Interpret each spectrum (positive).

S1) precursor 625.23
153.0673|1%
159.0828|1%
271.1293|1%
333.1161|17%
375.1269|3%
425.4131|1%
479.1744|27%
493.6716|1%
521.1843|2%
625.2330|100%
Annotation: No formula scored well. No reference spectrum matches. Observed at 1.8 min.

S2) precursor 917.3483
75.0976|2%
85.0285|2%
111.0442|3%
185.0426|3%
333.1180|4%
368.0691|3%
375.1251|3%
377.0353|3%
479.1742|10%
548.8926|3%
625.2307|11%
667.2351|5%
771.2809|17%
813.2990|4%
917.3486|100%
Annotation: Low-mass fragments fit 111.0442 C6H7O2+, 85.0285 C4H5O2+. No formula scored well. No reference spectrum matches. Observed at 2.2 min.

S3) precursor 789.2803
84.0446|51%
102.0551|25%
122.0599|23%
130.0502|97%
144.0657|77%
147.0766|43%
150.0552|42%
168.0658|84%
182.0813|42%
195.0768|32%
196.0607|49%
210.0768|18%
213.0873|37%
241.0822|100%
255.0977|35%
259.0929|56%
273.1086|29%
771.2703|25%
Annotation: Low-mass fragments fit 168.0658 C8H10NO3+, 147.0766 C5H11N2O3+, 144.0657 C6H10NO3+, 130.0502 C5H8NO3+, 122.0599 C7H8NO+, 102.0551 C4H8NO2+, 84.0446 C4H6NO+. Commonly read as 84.0446 (glutamate or glutamine fragment), though other structures fit. No formula scored well. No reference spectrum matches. Observed at 2.2 min.

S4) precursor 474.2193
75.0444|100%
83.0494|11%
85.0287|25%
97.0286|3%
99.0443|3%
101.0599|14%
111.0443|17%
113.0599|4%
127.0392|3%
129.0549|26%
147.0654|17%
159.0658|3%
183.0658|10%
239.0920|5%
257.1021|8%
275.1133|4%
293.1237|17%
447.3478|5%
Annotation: Low-mass fragments fit 147.0654 C6H11O4+, 129.0549 C6H9O3+, 111.0443 C6H7O2+, 101.0599 C5H9O2+, 85.0287 C4H5O2+, 83.0494 C5H7O+, 75.0444 C3H7O2+. No formula scored well. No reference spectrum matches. Observed at 1.0 min.

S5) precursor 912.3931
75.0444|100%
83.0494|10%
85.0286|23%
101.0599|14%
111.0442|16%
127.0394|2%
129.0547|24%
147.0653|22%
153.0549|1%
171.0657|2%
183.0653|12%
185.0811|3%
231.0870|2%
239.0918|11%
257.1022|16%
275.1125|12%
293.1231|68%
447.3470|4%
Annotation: Low-mass fragments fit 147.0653 C6H11O4+, 129.0547 C6H9O3+, 111.0442 C6H7O2+, 101.0599 C5H9O2+, 85.0286 C4H5O2+, 83.0494 C5H7O+, 75.0444 C3H7O2+. No formula scored well. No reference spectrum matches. Observed at 2.2 min.

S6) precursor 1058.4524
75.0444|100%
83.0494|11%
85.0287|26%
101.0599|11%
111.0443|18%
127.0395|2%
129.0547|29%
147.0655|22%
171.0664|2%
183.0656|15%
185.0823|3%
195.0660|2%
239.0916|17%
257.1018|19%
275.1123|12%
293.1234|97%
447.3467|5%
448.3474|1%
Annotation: Low-mass fragments fit 147.0655 C6H11O4+, 129.0547 C6H9O3+, 111.0443 C6H7O2+, 101.0599 C5H9O2+, 85.0287 C4H5O2+, 83.0494 C5H7O+, 75.0444 C3H7O2+. No formula scored well. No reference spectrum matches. Observed at 2.7 min.

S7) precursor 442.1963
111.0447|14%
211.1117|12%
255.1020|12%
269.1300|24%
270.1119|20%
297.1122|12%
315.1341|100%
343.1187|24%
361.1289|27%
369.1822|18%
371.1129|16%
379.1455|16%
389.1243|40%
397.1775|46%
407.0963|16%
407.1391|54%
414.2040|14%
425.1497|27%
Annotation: Low-mass fragments fit 111.0447 C6H7O2+. No formula scored well. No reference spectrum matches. Observed at 3.2 min.

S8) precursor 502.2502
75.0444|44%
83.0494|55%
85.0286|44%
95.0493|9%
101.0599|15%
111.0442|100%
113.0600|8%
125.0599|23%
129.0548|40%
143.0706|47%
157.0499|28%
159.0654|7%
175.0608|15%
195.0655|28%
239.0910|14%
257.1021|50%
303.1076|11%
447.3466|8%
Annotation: Low-mass fragments fit 159.0654 C7H11O4+, 157.0499 C7H9O4+, 143.0706 C7H11O3+, 129.0548 C6H9O3+, 125.0599 C7H9O2+, 113.0600 C6H9O2+, 111.0442 C6H7O2+, 101.0599 C5H9O2+, 95.0493 C6H7O+, 85.0286 C4H5O2+, 83.0494 C5H7O+, 75.0444 C3H7O2+. No formula scored well. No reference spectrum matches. Observed at 4.0 min.

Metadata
Source given for the study: environmental samples
MS platform: Q Exactive
Extract: solid-phase extraction (PPL)
Material: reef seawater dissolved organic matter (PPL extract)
Setting: coral reef, Moorea
Dataset: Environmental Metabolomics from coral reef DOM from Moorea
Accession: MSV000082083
